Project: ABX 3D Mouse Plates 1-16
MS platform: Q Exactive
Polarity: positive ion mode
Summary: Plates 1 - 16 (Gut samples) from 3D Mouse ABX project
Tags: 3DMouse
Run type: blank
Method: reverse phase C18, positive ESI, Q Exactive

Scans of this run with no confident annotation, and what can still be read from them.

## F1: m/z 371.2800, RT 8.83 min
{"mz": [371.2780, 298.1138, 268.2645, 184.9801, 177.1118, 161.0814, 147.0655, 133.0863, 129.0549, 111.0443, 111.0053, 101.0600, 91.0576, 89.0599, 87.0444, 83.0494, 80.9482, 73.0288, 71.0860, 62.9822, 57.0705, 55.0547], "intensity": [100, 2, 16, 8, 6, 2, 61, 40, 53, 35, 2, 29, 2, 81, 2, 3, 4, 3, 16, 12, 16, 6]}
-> Tentative composition C21H39O5+.

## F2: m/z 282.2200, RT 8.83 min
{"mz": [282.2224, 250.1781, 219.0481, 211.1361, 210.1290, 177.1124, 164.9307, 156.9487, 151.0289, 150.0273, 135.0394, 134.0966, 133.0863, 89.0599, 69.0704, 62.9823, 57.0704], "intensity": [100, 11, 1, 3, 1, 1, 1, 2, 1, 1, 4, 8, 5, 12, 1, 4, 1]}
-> By mass alone: 134.0966 C9H12N+, 69.0704 C5H9+, 57.0704 C4H9+.

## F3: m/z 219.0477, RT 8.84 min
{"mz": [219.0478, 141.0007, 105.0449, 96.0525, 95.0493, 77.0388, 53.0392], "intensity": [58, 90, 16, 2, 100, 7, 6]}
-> Precursor loses C6H6 to 141.0007. Peaks explained: 141.0007 C6H5O2S+, 95.0493 C6H7O+, 77.0388 C6H5+, 53.0392 C4H5+. Likely Diphenylsulfone, O=S(=O)(c1ccccc1)c1ccccc1 (C12H10O2S, [M+H]+).
Possible structures for C12H10O2S [M+H]+ (probability): 0.90 Diphenylsulfone, O=S(=O)(c1ccccc1)c1ccccc1 | 0.10 not listed

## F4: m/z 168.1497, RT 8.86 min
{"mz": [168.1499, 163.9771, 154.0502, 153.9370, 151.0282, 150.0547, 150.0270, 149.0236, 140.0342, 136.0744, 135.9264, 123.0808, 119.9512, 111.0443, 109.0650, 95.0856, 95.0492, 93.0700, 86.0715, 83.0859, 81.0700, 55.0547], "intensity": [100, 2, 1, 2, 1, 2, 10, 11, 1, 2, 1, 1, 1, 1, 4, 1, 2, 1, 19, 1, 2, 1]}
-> C9H18N3+; most likely C9H17N3 as [M+H]+. No structure assigned.

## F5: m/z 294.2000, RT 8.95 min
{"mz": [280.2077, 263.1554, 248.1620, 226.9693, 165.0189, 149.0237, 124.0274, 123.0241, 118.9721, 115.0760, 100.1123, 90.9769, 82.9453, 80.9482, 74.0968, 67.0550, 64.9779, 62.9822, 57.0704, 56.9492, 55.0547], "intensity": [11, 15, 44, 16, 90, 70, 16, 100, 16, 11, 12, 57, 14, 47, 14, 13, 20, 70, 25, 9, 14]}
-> By mass alone: 100.1123 C6H14N+, 74.0968 C4H12N+, 67.0550 C5H7+, 57.0704 C4H9+, 55.0547 C4H7+.

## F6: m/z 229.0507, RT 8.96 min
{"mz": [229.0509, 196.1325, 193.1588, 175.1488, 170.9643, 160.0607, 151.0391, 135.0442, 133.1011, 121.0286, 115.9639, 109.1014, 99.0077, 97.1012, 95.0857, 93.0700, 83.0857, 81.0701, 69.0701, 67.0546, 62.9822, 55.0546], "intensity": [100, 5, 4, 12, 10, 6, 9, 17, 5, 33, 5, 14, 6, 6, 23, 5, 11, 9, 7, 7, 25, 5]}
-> Unassigned.

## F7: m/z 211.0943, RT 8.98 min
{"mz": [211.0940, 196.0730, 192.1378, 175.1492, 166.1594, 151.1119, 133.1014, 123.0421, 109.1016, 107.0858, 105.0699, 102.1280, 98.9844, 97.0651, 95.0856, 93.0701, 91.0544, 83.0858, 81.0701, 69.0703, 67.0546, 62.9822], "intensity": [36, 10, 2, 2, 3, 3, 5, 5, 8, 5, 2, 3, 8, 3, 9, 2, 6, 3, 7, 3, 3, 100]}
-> Tentative composition C9H16NaO4+. The call may need more than this one scan.

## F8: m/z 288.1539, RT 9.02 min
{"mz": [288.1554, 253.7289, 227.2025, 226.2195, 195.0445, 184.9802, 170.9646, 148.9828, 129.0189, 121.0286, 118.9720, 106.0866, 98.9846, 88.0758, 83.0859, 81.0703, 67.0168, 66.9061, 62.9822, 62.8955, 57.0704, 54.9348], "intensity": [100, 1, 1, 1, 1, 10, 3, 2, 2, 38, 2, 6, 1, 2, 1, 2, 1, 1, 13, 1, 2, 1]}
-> By mass alone: 106.0866 C4H12NO2+, 88.0758 C4H10NO+.

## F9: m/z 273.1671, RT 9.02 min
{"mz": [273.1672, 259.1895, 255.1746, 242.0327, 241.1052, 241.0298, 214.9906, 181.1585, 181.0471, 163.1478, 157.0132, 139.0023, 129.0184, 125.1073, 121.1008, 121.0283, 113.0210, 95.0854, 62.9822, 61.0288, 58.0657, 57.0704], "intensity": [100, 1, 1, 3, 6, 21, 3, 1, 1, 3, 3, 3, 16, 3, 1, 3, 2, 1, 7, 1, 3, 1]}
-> By mass alone: 163.1478 C12H19+, 125.1073 C7H13N2+, 95.0854 C7H11+, 61.0288 C2H5O2+, 58.0657 C3H8N+.

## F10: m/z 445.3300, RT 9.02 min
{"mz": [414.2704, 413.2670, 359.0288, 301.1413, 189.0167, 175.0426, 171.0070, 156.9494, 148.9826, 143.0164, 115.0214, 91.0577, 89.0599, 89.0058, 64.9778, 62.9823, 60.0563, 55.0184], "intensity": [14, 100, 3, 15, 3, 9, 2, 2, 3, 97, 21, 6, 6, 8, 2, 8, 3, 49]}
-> By mass alone: 89.0599 C4H9O2+, 55.0184 C3H3O+.

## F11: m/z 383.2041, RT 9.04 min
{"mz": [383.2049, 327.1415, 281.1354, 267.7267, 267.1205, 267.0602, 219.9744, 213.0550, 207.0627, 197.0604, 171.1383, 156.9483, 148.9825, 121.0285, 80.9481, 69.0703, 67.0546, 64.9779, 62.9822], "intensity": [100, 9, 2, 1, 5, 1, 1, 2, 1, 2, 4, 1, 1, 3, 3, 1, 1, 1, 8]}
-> Precursor loses C4H8 to 327.1415. Assigned ions: 327.1415 C14H24NaO7+, 281.1354 C13H22NaO5+, 267.1205 C12H20NaO5+, 171.1383 C10H19O2+. Tentatively Tributyl citrate, CCCCOC(=O)CC(O)(CC(=O)OCCCC)C(=O)OCCCC (C18H32O7, [M+Na]+).
Possible structures for C18H32O7 [M+Na]+ (probability): 0.56 Tributyl citrate, CCCCOC(=O)CC(O)(CC(=O)OCCCC)C(=O)OCCCC | 0.44 not listed

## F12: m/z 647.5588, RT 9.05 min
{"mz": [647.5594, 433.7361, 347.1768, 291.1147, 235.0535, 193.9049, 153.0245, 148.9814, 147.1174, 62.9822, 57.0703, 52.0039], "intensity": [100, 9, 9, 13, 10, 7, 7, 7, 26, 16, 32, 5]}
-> By mass alone: 147.1174 C11H15+, 57.0703 C4H9+.

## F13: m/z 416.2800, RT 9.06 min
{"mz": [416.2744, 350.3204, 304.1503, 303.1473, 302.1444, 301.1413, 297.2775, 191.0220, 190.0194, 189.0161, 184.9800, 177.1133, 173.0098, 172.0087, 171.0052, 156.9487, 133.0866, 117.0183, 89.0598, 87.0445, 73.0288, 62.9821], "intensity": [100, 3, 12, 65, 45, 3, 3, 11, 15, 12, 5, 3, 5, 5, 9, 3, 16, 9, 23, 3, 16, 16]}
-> By mass alone: 133.0866 C6H13O3+, 89.0598 C4H9O2+, 73.0288 C3H5O2+.

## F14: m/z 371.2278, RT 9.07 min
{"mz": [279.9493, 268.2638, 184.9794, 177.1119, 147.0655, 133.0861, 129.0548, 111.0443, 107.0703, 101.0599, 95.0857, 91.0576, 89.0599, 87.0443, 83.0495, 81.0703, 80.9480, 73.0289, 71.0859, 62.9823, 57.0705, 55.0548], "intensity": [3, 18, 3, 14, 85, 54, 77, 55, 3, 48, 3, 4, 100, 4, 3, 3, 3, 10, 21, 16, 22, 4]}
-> Tentative formulas, best first: C16H35O9+ (85% of fragment height). Top candidate: [M+H]+ of C16H34O9. Assuming C16H35O9+: peaks explained: 147.0655 C6H11O4+, 129.0548 C6H9O3+, 111.0443 C6H7O2+, 89.0599 C4H9O2+.

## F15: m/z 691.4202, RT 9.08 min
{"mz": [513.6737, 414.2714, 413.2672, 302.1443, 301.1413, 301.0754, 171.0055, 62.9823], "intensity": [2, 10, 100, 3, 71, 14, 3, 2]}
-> Tentative composition C40H60NaO8+.

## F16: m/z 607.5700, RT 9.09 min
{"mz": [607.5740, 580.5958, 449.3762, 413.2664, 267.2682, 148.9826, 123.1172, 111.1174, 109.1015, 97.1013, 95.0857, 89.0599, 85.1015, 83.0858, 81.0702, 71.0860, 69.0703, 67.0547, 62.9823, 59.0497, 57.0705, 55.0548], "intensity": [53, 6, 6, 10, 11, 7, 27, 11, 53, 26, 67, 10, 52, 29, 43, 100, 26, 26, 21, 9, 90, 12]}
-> By mass alone: 109.1015 C8H13+, 95.0857 C7H11+, 85.1015 C6H13+, 71.0860 C5H11+, 57.0705 C4H9+. Tentative formulas, best first: C39H75O4+ (88% of fragment height).

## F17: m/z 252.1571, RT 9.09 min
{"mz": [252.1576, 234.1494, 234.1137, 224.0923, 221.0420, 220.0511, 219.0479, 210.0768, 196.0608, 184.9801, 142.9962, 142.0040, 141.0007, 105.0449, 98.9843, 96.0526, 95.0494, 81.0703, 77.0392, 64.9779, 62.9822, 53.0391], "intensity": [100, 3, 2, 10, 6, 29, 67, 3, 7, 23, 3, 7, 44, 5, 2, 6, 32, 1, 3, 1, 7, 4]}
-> By mass alone: 53.0391 C4H5+.

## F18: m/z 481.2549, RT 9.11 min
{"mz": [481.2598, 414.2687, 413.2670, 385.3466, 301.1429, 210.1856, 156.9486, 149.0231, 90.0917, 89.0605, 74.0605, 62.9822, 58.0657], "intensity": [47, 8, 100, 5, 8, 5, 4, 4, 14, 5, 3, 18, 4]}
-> By mass alone: 90.0917 C4H12NO+, 89.0605 C4H9O2+. Tentative formulas, best first: C24H37N2O8+ (70% of fragment height).

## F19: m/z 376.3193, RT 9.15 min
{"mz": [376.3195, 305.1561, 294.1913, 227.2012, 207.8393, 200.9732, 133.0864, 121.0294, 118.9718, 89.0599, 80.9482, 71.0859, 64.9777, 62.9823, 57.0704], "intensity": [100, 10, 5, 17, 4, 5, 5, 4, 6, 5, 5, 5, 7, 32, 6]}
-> By mass alone: 89.0599 C4H9O2+, 71.0859 C5H11+, 57.0704 C4H9+.

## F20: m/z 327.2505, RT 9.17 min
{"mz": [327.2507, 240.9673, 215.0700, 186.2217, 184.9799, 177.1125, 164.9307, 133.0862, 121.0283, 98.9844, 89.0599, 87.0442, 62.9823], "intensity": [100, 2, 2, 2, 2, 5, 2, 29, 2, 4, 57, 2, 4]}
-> Tentative composition C17H36NaO4+.

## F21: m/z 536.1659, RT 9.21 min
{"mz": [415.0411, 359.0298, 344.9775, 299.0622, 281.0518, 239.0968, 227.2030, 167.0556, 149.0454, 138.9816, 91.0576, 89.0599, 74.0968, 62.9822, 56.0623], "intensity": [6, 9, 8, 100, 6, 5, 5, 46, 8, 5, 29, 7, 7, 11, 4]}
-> Reads as siloxane background ion.

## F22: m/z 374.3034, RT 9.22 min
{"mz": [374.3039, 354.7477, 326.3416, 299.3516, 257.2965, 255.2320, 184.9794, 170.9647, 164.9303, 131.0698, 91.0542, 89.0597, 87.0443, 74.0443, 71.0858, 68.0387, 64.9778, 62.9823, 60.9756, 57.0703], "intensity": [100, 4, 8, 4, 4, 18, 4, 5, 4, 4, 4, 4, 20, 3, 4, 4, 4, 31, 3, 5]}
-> By mass alone: 91.0542 C7H7+, 89.0597 C4H9O2+, 87.0443 C4H7O2+, 71.0858 C5H11+, 57.0703 C4H9+.
